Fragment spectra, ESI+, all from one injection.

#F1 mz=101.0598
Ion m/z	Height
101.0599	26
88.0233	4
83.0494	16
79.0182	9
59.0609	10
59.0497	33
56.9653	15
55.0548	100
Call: [M+H]+ of C5H8O2; best candidate, uncertain: 5-valerolactone, O=C1CCCCO1. Retention time: 0.6 min.
Structure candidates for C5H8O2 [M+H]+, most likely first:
  0.63 5-valerolactone, O=C1CCCCO1
  0.05 Gamma-Valerolactone, CC1CCC(=O)O1
  0.32 none of these
Fragment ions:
  m/z 55.0548 C4H7+ (loss of CH2O2)
  m/z 59.0497 C3H7O+ (loss of C2H2O)
  m/z 83.0494 C5H7O+ (loss of H2O)
  m/z 101.0599 C5H9O2+ (precursor)

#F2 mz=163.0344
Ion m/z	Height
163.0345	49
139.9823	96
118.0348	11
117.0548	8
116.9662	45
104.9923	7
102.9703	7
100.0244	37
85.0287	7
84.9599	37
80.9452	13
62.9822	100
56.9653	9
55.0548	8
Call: Likely inorganic or metal-containing ion. A better scan would help confirm this. Retention time: 0.5 min.

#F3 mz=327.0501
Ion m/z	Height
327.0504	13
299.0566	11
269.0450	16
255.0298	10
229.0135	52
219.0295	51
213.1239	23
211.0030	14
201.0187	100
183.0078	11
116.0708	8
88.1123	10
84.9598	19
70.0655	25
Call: Likely metal adduct ion. Retention time: 0.5 min.

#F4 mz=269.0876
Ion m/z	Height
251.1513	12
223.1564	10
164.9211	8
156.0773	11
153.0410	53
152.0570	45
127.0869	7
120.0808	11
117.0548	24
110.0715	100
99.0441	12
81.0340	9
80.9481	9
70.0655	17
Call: C10H13N4O5+; most likely C10H12N4O5 as [M+H]+. No structure assigned. Retention time: 0.5 min.
Fragment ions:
  m/z 70.0655 C4H8N+ (loss of C6H5N3O5)
  m/z 81.0340 C5H5O+ (loss of C5H8N4O4)
  m/z 99.0441 C5H7O2+ (loss of C5H6N4O3)
  m/z 110.0715 C5H8N3+ (loss of C5H5NO5)
  m/z 117.0548 C5H9O3+ (loss of C5H4N4O2)
  m/z 120.0808 C8H10N+ (loss of C2H3N3O5)
  m/z 127.0869 C6H11N2O+ (loss of C4H2N2O4)
  m/z 153.0410 C5H5N4O2+ (loss of C5H8O3)
  m/z 156.0773 C6H10N3O2+ (loss of C4H3NO3)

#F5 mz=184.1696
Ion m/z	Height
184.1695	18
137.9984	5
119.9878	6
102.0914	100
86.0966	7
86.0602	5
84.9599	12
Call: C11H22NO+; most likely C11H21NO as [M+H]+. No structure assigned. Retention time: 0.5 min.
Fragment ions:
  m/z 86.0602 C4H8NO+ (loss of C7H14)
  m/z 86.0966 C5H12N+ (loss of C6H10O)
  m/z 102.0914 C5H12NO+ (loss of C6H10)
  m/z 184.1695 C11H22NO+ (precursor)

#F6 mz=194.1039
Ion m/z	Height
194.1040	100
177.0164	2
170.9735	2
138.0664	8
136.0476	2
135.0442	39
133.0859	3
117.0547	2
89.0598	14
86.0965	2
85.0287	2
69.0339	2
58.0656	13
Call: Best ion formula, uncertain: C8H12N5O+. This spectrum alone may not be enough to confirm it. Retention time: 0.5 min.

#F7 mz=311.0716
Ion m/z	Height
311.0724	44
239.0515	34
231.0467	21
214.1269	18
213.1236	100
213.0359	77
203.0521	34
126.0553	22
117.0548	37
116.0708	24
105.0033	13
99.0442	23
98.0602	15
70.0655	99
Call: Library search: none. Formula: undetermined. By mass alone: 117.0548 C5H9O3+, 116.0708 C5H10NO2+, 70.0655 C4H8N+. Possible markers: 70.0655 (proline immonium). Retention time: 0.5 min.

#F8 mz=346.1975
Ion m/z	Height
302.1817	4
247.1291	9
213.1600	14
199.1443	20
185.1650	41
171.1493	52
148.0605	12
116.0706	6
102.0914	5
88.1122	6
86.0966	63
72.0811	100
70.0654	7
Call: Tentatively Val-Val-Glu, CC(C)C(N)C(=O)NC(C(=O)NC(CCC(=O)O)C(=O)O)C(C)C or a related isomer (C15H27N3O6, [M+H]+). Retention time: 0.5 min.
Structure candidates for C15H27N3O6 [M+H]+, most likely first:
  0.42 Val-Val-Glu, CC(C)C(N)C(=O)NC(C(=O)NC(CCC(=O)O)C(=O)O)C(C)C
  0.03 Val-Glu-Val, CC(C)C(N)C(=O)NC(CCC(=O)O)C(=O)NC(C(=O)O)C(C)C
  0.55 none of these
Fragment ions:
  m/z 70.0654 C4H8N+
  m/z 72.0811 C4H10N+
  m/z 86.0966 C5H12N+
  m/z 88.1122 C5H14N+
  m/z 102.0914 C5H12NO+
  m/z 116.0706 C5H10NO2+
  m/z 148.0605 C5H10NO4+ (loss of C10H18N2O2)
  m/z 171.1493 C9H19N2O+ (loss of C6H9NO5)
  m/z 185.1650 C10H21N2O+ (loss of C5H7NO5)
  m/z 199.1443 C10H19N2O2+ (loss of C5H9NO4)
  m/z 213.1600 C11H21N2O2+ (loss of C4H7NO4)
  m/z 247.1291 C10H19N2O5+ (loss of C5H9NO)

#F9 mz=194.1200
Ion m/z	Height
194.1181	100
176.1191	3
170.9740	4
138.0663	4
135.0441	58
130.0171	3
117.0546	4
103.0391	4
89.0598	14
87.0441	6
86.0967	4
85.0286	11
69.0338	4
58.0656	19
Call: C11H16NO2+; most likely C11H15NO2 as [M+H]+. No structure assigned. Retention time: 0.5 min.
Structure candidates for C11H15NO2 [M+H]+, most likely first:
  0.20 Butyl 4-aminobenzoate, CCCCOC(=O)c1ccc(N)cc1
  0.04 pentyl pyridine-4-carboxylate, CCCCCOC(=O)c1ccncc1
  0.76 none of these
Fragment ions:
  m/z 58.0656 C3H8N+ (loss of C8H8O2)
  m/z 69.0338 C4H5O+ (loss of C7H11NO)
  m/z 85.0286 C4H5O2+ (loss of C7H11N)
  m/z 86.0967 C5H12N+ (loss of C6H4O2)
  m/z 87.0441 C4H7O2+ (loss of C7H9N)
  m/z 135.0441 C8H7O2+ (loss of C3H9N)
  m/z 194.1181 C11H16NO2+ (precursor)

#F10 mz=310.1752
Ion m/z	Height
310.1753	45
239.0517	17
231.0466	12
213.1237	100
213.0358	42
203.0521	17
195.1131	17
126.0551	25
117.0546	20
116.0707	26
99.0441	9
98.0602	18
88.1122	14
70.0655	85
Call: Tentatively Pro-Pro-Pro, O=C(O)C1CCCN1C(=O)C1CCCN1C(=O)C1CCCN1 or a related isomer (C15H23N3O4, [M+H]+). Class: Polypeptides. Retention time: 0.5 min.
Structure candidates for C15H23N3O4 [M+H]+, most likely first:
  0.61 Pro-Pro-Pro, O=C(O)C1CCCN1C(=O)C1CCCN1C(=O)C1CCCN1
  0.39 none of these
Fragment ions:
  m/z 70.0655 C4H8N+
  m/z 88.1122 C5H14N+
  m/z 98.0602 C5H8NO+
  m/z 99.0441 C5H7O2+
  m/z 116.0707 C5H10NO2+ (loss of C10H14N2O2)
  m/z 117.0546 C5H9O3+ (loss of C10H15N3O)
  m/z 126.0551 C6H8NO2+ (loss of C9H16N2O2)
  m/z 195.1131 C10H15N2O2+ (loss of C5H9NO2)
  m/z 213.1237 C10H17N2O3+ (loss of C5H7NO)
  m/z 310.1753 C15H24N3O4+ (precursor)

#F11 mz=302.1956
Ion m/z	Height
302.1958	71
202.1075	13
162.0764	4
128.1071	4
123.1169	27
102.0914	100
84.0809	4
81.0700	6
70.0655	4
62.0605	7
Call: [M+H]+ of C15H27NO5; best candidate, uncertain: CC1(C)CC(OC(=O)CCC(=O)O)CC(C)(C)N1CCO. Retention time: 0.4 min.
Structure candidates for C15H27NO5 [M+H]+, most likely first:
  0.63 CC1(C)CC(OC(=O)CCC(=O)O)CC(C)(C)N1CCO
  0.05 CC1(C)CC(O)CC(C)(C)N1CCOC(=O)CCC(=O)O
  0.04 CCON1C(C)(C)CC(OC(=O)CCC(=O)O)CC1(C)C
  0.03 CC(O)N1C(C)(C)CC(OC(=O)CCC(=O)O)CC1(C)C
  0.25 none of these
Fragment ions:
  m/z 62.0605 C2H8NO+
  m/z 70.0655 C4H8N+
  m/z 81.0700 C6H9+
  m/z 84.0809 C5H10N+
  m/z 102.0914 C5H12NO+
  m/z 123.1169 C9H15+ (loss of C6H13NO5)
  m/z 128.1071 C7H14NO+ (loss of C8H14O4)
  m/z 162.0764 C6H12NO4+ (loss of C9H16O)
  m/z 202.1075 C9H16NO4+ (loss of C6H12O)
  m/z 302.1958 C15H28NO5+ (precursor)

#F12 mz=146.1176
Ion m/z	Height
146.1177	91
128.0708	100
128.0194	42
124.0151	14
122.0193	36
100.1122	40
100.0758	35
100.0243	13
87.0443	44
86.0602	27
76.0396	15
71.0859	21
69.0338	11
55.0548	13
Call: The ion is C7H16NO2+. Retention time: 0.5 min.

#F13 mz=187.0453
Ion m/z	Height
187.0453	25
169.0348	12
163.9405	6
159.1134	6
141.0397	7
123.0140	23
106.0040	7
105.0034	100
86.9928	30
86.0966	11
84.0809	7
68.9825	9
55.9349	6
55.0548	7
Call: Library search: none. Formula candidates: C5H7N4O4+ (score 0.43, explains 44%). Losses from the precursor: H2O to 169.0348. Retention time: 0.5 min.

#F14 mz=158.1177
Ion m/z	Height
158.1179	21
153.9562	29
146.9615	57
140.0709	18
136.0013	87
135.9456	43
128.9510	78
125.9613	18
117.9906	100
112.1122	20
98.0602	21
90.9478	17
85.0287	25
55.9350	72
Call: C8H16NO2+; most likely C8H15NO2 as [M+H]+. No structure assigned. Some main peaks are unassigned, so the spectrum may be mixed. Retention time: 0.5 min.

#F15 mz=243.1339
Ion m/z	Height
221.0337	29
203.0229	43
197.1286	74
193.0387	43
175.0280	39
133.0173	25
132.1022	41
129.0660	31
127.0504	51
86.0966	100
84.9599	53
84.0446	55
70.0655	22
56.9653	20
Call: C11H19N2O4+; most likely C11H18N2O4 as [M+H]+. No structure assigned. Retention time: 0.6 min.
Structure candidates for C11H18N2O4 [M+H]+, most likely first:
  0.15 Pyroglutamylleucine, CC(C)CC(NC(=O)C1CCC(=O)N1)C(=O)O
  0.08 PyroglutamylIsoleucine, CCC(C)C(NC(=O)C1CCC(=O)N1)C(=O)O
  0.03 2-[(5-oxopyrrolidine-2-carbonyl)amino]hexanoic acid, CCCCC(NC(=O)C1CCC(=O)N1)C(=O)O
  0.74 none of these
Fragment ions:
  m/z 70.0655 C4H8N+ (loss of C7H11NO4)
  m/z 84.0446 C4H6NO+ (loss of C7H13NO3)
  m/z 86.0966 C5H12N+ (loss of C6H7NO4)
  m/z 127.0504 C5H7N2O2+ (loss of C6H12O2)
  m/z 129.0660 C5H9N2O2+ (loss of C6H10O2)
  m/z 132.1022 C6H14NO2+ (loss of C5H5NO2)
  m/z 197.1286 C10H17N2O2+ (loss of CH2O2)

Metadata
Source given for the study: environmental samples
Mass spectrometer: Q Exactive
Preparation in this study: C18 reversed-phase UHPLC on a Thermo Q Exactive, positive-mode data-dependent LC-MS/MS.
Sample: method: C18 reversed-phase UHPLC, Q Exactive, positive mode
Project: EMP 500 Metabolomics
MassIVE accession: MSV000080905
